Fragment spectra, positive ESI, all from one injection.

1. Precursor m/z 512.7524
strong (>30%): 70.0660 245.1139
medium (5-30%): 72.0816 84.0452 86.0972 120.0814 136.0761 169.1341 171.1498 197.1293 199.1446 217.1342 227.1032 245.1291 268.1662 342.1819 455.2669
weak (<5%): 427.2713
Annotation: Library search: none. No confident formula. Fragments with one fitting formula: 171.1498 C9H19N2O+, 169.1341 C9H17N2O+, 136.0761 C8H10NO+, 120.0814 C8H10N+, 86.0972 C5H12N+, 84.0452 C4H6NO+. RT 9.5 min.

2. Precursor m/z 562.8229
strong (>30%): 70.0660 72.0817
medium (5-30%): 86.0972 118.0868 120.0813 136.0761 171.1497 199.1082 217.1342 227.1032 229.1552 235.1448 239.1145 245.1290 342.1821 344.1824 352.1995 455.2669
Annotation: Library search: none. No confident formula. Fragments with one fitting formula: 171.1497 C9H19N2O+, 136.0761 C8H10NO+, 120.0813 C8H10N+, 118.0868 C5H12NO2+, 86.0972 C5H12N+. RT 9.5 min.

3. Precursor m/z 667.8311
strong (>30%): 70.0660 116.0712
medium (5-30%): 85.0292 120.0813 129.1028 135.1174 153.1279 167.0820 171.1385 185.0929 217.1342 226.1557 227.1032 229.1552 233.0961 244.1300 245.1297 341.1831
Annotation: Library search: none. No confident formula. Fragments with one fitting formula: 171.1385 C10H19O2+, 167.0820 C8H11N2O2+, 153.1279 C10H17O+, 135.1174 C10H15+, 129.1028 C6H13N2O+, 120.0813 C8H10N+, 116.0712 C5H10NO2+, 85.0292 C4H5O2+. RT 9.6 min.

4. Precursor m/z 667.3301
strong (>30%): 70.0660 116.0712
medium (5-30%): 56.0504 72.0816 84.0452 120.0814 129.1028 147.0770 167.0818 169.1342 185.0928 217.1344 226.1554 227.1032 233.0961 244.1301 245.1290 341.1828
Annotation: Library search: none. No confident formula. Fragments with one fitting formula: 169.1342 C9H17N2O+, 167.0818 C8H11N2O2+, 147.0770 C5H11N2O3+, 129.1028 C6H13N2O+, 120.0814 C8H10N+, 116.0712 C5H10NO2+, 84.0452 C4H6NO+. RT 9.6 min.

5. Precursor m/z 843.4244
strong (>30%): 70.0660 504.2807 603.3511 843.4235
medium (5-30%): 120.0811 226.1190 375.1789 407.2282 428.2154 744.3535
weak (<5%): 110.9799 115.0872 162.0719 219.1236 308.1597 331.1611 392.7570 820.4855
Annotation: C38H60N8NaO12+; most likely C38H60N8O12 as [M+Na]+. No structure assigned. Likely class: Polypeptides. Another ion of the same compound would help confirm this. RT 9.6 min.
Assigned peaks: 843.4235: C38H60N8NaO12+ precursor | 226.1190: C10H16N3O3+ | 219.1236: C10H19O5+ | 120.0811: C8H10N+ | 115.0872: C5H11N2O+ | 70.0660: C4H8N+

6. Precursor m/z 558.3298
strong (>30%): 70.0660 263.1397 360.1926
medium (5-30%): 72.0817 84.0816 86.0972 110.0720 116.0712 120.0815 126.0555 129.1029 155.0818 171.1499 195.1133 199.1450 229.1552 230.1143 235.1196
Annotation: [M+H]+ of C29H43N5O6; a weak lead is CC(C)C(N)C(=O)NC(C(=O)N1CCCC1C(=O)N1CCCC1C(=O)NC(Cc1ccccc1)C(=O)O)C(C)C or something close to it. RT 9.7 min.
Possible structures for C29H43N5O6 [M+H]+ (probability): 0.62 CC(C)C(N)C(=O)NC(C(=O)N1CCCC1C(=O)N1CCCC1C(=O)NC(Cc1ccccc1)C(=O)O)C(C)C | 0.38 other
Assigned peaks: 360.1926: C19H26N3O4+ | 263.1397: C14H19N2O3+ | 235.1196: C11H15N4O2+ | 230.1143: C9H16N3O4+ | 229.1552: C11H21N2O3+ | 199.1450: C10H19N2O2+ | 195.1133: C10H15N2O2+ | 171.1499: C9H19N2O+ | 155.0818: C7H11N2O2+ | 129.1029: C6H13N2O+ | 126.0555: C6H8NO2+ | 120.0815: C8H10N+ | 116.0712: C5H10NO2+ | 110.0720: C5H8N3+ | 86.0972: C5H12N+ | 84.0816: C5H10N+ | 72.0817: C4H10N+ | 70.0660: C4H8N+

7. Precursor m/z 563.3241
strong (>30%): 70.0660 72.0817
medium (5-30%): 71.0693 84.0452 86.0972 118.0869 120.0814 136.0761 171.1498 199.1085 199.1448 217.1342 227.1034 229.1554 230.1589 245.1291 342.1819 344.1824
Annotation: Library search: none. No confident formula. Fragments with one fitting formula: 171.1498 C9H19N2O+, 136.0761 C8H10NO+, 120.0814 C8H10N+, 118.0869 C5H12NO2+, 86.0972 C5H12N+, 84.0452 C4H6NO+. RT 9.7 min.

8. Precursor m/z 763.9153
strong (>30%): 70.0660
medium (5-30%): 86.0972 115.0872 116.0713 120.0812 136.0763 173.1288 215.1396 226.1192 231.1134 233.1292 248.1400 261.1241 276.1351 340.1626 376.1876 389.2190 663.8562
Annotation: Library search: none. No confident formula. Fragments with one fitting formula: 173.1288 C8H17N2O2+, 136.0763 C8H10NO+, 120.0812 C8H10N+, 116.0713 C5H10NO2+, 115.0872 C5H11N2O+, 86.0972 C5H12N+. RT 9.7 min.

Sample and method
Species: Pseudomonas frederiksbergensis
Instrument: Q Exactive
Preparation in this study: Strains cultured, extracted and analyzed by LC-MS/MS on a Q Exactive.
Strain: OS210
Project: Tiny Earth JGI strains Batch 1
MassIVE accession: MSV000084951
